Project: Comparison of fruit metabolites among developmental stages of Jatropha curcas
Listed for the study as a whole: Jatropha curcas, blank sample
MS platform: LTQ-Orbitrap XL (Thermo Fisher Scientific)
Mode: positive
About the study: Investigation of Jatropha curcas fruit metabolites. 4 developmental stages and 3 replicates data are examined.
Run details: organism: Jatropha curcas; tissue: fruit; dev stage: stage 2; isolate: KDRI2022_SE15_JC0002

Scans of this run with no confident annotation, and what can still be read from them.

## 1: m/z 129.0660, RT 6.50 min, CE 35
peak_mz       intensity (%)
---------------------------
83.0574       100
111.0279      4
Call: Best ion formula, uncertain: C5H9N2O2+.

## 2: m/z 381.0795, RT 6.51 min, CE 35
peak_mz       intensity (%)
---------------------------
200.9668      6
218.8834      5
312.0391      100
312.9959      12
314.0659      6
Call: Likely inorganic or metal-containing ion. A better scan would help confirm this. Confidence 0.78.

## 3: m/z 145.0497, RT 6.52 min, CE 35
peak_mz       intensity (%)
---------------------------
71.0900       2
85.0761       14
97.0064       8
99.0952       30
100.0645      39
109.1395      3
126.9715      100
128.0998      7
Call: Best ion formula, uncertain: C6H9O4+. A better scan would help confirm this. Much of the strong signal is not assigned to this ion.

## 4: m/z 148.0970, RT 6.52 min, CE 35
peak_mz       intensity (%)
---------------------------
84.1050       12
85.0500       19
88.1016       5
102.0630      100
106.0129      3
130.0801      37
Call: Best ion formula, uncertain: C6H14NO3+. Much of the strong signal is not assigned to this ion.

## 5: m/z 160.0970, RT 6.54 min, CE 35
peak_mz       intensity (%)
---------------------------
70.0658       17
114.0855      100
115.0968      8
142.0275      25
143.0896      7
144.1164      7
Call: The ion is C7H14NO3+. A better scan would help confirm this. Much of the strong signal is not assigned to this ion.

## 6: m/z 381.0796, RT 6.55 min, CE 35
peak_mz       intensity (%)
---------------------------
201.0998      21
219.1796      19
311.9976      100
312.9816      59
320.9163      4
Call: Likely inorganic or metal-containing ion. A better scan would help confirm this. Confidence 0.78.

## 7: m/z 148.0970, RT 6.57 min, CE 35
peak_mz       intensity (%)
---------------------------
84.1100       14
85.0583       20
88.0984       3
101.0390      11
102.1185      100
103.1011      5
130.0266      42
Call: Best ion formula, uncertain: C6H14NO3+. Much of the strong signal is not assigned to this ion.

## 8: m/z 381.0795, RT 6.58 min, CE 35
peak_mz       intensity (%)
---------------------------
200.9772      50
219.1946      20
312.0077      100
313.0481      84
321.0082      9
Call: Likely inorganic or metal-containing ion. A better scan would help confirm this. Confidence 0.78.

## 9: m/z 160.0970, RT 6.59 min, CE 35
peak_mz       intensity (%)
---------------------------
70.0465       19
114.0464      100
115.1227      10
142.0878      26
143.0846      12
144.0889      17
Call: Best ion formula, uncertain: C7H14NO3+. A better scan would help confirm this. Much of the strong signal is not assigned to this ion.

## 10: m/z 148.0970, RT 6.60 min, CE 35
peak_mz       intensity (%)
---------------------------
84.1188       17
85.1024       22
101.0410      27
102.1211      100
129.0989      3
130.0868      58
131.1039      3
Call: Precursor loses H2O to 130.0868. Best ion formula, uncertain: C6H14NO3+. Much of the strong signal is not assigned to this ion.

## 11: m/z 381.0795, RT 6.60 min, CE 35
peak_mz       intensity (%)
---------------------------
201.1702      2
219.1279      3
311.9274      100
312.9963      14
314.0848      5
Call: Likely inorganic or metal-containing ion. A better scan would help confirm this. Confidence 0.78.

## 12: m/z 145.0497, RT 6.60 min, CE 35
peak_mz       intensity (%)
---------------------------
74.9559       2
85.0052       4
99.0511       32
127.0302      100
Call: Best ion formula, uncertain: C6H9O4+. A better scan would help confirm this. Much of the strong signal is not assigned to this ion.

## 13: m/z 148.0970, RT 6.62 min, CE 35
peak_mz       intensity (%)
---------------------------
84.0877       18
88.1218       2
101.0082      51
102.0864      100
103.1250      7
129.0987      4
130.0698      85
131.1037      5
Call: Best ion formula, uncertain: C6H14NO3+. Much of the strong signal is not assigned to this ion.

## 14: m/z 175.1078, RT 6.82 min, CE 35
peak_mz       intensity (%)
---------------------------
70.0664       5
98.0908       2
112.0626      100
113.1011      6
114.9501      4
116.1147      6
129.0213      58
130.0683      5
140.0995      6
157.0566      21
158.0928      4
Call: Best ion formula, uncertain: C7H15N2O3+. A better scan would help confirm this. Confidence 0.76.
Candidates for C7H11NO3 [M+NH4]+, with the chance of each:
ethyl (3R)-4-cyano-3-hydroxybutanoate, CCOC(=O)CC(O)CC#N, p=11%
not listed, p=89%

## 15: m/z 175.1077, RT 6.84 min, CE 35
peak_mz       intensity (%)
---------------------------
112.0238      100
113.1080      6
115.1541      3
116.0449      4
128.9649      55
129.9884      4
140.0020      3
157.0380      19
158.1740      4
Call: Best ion formula, uncertain: C7H15N2O3+. A better scan would help confirm this. Much of the strong signal is not assigned to this ion.
